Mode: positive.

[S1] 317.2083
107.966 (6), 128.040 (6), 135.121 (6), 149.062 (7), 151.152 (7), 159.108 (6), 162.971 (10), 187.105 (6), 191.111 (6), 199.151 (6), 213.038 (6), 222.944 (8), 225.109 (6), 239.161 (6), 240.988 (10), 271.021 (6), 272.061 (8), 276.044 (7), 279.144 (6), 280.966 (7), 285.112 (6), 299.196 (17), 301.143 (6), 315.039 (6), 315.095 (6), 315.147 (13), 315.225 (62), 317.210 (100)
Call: Tentative composition C20H29O3+. This scan alone may not settle the call. tR 272 s.

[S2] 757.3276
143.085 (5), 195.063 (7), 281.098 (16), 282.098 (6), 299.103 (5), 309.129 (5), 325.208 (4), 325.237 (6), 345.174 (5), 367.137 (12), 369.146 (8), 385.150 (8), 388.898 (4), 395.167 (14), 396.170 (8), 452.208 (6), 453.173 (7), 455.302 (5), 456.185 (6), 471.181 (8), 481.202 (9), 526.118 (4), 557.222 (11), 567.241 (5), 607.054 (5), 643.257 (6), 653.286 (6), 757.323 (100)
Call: Ion C34H54NaO17+, likely [M+Na]+ of C34H54O17; structure open. Likely class: Carboxylic acids and derivatives. This scan alone may not settle the call. Estimated probability 0.90. tR 293 s.
Structure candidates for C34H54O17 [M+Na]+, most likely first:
CCOC(=O)CC(C)OC(=O)CC(C)OC(=O)CC(C)OC(=O)CC(C)OC(=O)CC(C)OC(=O)CC(C)OC(=O)CC(C)OC(=O)CC(C)O (in silico) 0.11
CC(CC(=O)O)OC(=O)CC(C)OC(=O)CC(C)OC(=O)CC(C)OC(=O)CC(C)OC(=O)CC(C)OC(=O)CC(C)OC(=O)CC(O)C(C)C (in silico) 0.04
none of these 0.85
Assigned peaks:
m/z 345.174 C13H29O10+
m/z 653.286 C32H45O14+ (C2H9NaO3 lost)
m/z 757.323 C34H54NaO17+ (precursor)

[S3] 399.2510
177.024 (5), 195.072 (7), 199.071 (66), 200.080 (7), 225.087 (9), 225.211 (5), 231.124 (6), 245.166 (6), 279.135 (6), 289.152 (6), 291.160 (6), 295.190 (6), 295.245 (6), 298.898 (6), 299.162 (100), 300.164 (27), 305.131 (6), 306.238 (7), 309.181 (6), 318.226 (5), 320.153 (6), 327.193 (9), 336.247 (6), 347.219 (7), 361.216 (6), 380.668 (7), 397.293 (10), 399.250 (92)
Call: Ion C18H40O7P+, likely [M+H]+ of C18H39O7P; structure open. Likely class: Organic phosphoric acids and derivatives. Estimated probability 0.83. tR 337 s.
Structure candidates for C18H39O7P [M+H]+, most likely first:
Tri(butoxyethyl)phosphate, CCCCOC(C)OP(=O)(OC(C)OCCCC)OC(C)OCCCC 0.56
tris[1-(2-methylpropoxy)ethyl] phosphate, CC(C)COC(C)OP(=O)(OC(C)OCC(C)C)OC(C)OCC(C)C 0.09
none of these 0.35
Assigned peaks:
m/z 199.071 C6H16O5P+
m/z 225.087 C8H18O5P+ (C10H22O2 lost)
m/z 295.190 C17H27O4+ (CH13O3P lost)
m/z 299.162 C12H28O6P+ (C6H12O lost)
m/z 309.181 C14H30O5P+ (C4H10O2 lost)
m/z 327.193 C14H32O6P+ (C4H8O lost)
m/z 399.250 C18H40O7P+ (precursor)

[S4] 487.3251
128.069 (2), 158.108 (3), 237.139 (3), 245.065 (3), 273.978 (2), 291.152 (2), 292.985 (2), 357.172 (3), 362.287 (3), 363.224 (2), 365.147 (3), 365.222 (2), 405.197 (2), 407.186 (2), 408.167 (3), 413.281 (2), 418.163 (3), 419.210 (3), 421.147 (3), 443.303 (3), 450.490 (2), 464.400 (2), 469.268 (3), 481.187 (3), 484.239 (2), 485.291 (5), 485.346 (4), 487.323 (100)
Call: The ion is C24H48NaO8+. This ion alone may not settle the call. tR 363 s.

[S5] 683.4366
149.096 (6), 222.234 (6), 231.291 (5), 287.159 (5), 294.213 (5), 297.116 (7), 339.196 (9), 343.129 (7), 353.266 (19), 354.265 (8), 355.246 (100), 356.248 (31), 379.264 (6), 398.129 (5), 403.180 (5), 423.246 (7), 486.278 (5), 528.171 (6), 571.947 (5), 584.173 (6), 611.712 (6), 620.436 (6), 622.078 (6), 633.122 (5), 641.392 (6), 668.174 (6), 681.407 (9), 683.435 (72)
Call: Tentative composition C35H64NaO11+. This ion alone may not settle the call. Estimated probability 0.69. tR 367 s.
Assigned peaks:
m/z 149.096 C10H13O+
m/z 287.159 C16H24NaO3+
m/z 297.116 C11H21O9+
m/z 641.392 C32H58NaO11+ (C3H6 lost)
m/z 683.435 C35H64NaO11+ (precursor)

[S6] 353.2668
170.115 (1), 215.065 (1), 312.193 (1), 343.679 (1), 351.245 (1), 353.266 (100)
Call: Tentative composition C21H37O4+. This scan alone may not settle the call. tR 372 s.

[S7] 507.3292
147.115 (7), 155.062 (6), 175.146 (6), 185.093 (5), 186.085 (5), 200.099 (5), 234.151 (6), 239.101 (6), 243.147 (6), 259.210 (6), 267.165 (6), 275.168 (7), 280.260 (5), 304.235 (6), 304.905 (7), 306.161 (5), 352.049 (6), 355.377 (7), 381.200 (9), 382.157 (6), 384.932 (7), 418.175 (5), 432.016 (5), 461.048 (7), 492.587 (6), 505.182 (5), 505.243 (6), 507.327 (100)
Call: Tentative composition C29H47O7+. This scan alone may not settle the call. tR 375 s.

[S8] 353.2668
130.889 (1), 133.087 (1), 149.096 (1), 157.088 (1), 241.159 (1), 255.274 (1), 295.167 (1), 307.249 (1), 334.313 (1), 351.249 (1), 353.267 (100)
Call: Tentative composition C21H37O4+. This scan alone may not settle the call. tR 379 s.

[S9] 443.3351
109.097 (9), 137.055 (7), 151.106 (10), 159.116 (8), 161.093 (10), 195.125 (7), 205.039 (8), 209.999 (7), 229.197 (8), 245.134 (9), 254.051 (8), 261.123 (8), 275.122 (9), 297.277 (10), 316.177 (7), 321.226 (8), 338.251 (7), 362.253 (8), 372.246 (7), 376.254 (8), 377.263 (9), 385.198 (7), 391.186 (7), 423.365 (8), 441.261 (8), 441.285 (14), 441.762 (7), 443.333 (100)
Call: The ion is C23H48NaO6+. This ion alone may not settle the call. tR 396 s.

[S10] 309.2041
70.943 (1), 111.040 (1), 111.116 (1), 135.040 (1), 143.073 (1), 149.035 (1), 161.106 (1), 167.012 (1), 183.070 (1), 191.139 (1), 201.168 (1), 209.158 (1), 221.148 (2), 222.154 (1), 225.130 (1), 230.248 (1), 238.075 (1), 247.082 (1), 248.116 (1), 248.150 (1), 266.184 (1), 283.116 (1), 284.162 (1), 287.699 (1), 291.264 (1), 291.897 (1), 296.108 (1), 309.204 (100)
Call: Tentative composition C16H30NaO4+. tR 407 s.

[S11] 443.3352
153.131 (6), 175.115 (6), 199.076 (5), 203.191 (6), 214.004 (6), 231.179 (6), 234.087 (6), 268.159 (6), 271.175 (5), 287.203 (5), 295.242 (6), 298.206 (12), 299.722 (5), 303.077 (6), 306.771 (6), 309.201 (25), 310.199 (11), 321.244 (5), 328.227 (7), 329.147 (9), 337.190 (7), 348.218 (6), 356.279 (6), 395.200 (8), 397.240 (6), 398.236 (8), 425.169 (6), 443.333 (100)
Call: The ion is C23H48NaO6+. This ion alone may not settle the call. tR 410 s.

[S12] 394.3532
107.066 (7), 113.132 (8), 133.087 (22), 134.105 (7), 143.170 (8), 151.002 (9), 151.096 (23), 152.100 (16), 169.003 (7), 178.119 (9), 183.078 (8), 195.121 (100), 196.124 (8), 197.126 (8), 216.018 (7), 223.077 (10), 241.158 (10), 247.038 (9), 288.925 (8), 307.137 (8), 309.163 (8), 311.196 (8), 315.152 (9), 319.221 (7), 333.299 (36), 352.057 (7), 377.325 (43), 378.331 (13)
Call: Ion C21H48NO5+, likely [M+NH4]+ of C21H44O5; structure open. Estimated probability 0.74. tR 418 s.
Structure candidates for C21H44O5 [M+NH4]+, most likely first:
2-[2-[2-(2-tridecoxyethoxy)ethoxy]ethoxy]ethanol, CCCCCCCCCCCCCOCCOCCOCCOCCO 0.38
none of these 0.62
Assigned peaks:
m/z 113.132 C8H17+
m/z 151.096 C6H15O4+
m/z 195.121 C8H19O5+ (C13H29N lost)
m/z 333.299 C19H41O4+ (C2H7NO lost)
m/z 377.325 C21H45O5+ (NH3 lost)

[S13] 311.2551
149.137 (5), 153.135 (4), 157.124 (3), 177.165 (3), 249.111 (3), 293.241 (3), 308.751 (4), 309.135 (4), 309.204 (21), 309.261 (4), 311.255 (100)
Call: Tentative composition C14H35N2O5+. This ion alone may not settle the call. tR 436 s.

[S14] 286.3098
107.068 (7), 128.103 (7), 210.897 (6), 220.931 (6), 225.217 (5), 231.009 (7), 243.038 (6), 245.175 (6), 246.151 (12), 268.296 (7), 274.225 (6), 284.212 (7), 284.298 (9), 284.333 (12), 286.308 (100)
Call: Tentative composition C18H40NO+. This scan alone may not settle the call. tR 442 s.

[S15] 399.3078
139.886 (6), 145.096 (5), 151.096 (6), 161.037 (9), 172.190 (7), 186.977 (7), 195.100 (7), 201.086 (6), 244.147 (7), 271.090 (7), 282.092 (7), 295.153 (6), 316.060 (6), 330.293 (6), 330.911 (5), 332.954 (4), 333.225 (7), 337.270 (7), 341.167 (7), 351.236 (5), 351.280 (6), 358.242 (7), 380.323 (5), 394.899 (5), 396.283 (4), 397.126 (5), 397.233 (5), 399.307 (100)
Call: The ion is C21H44NaO5+. This ion alone may not settle the call. tR 445 s.

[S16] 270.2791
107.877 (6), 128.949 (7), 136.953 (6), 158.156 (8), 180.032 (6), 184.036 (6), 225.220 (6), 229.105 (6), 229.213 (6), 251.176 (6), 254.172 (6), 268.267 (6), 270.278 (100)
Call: Tentative composition C17H36NO+. This scan alone may not settle the call. tR 482 s.

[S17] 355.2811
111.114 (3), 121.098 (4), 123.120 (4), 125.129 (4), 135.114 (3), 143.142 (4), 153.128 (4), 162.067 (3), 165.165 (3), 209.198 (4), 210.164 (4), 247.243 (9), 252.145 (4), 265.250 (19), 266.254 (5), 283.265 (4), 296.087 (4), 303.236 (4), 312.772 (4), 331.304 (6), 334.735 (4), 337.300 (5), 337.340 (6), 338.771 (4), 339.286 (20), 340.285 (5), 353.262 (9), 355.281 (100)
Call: Tentative composition C21H39O4+. tR 486 s.

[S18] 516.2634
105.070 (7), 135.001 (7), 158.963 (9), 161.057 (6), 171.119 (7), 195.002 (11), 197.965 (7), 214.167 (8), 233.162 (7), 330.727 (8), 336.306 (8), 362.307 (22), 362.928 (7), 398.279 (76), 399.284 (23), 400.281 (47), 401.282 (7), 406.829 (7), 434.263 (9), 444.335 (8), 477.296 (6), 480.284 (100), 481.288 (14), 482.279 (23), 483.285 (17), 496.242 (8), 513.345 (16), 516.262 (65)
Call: Ion C25H45Cl2NNaO4+, likely [M+Na]+ of C25H45Cl2NO4; structure open. Likely class: Fatty Acyls. Estimated probability 0.87. tR 503 s.
Structure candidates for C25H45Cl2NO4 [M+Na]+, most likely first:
Columbamide F, COCC(COC(C)=O)N(C)C(=O)CCC=CCCCCC(Cl)CCCCCCCCCl 0.30
none of these 0.70
Assigned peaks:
m/z 105.070 C8H9+
m/z 135.001 C8H4Cl+
m/z 161.057 C8H10NaO2+
m/z 171.119 C13H15+
m/z 434.263 C23H42Cl2NO2+ (C2H3NaO2 lost)
m/z 480.284 C25H44ClNNaO4+ (HCl lost)
m/z 516.262 C25H45Cl2NNaO4+ (precursor)

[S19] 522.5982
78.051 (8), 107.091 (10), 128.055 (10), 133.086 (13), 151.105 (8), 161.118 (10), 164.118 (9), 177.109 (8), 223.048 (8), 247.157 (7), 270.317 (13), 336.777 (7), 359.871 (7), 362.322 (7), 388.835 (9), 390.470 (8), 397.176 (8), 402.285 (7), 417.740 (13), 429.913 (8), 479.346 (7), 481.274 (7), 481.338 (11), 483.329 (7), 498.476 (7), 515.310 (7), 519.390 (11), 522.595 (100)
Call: Tentative composition C36H76N+. tR 510 s.

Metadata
Source: Cyanobacteria
Acquired on: maXis
Preparation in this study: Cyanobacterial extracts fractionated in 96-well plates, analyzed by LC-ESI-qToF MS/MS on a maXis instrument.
Method: LC-ESI-qToF MS/MS, maXis
Dataset: Cyanobacteria
MassIVE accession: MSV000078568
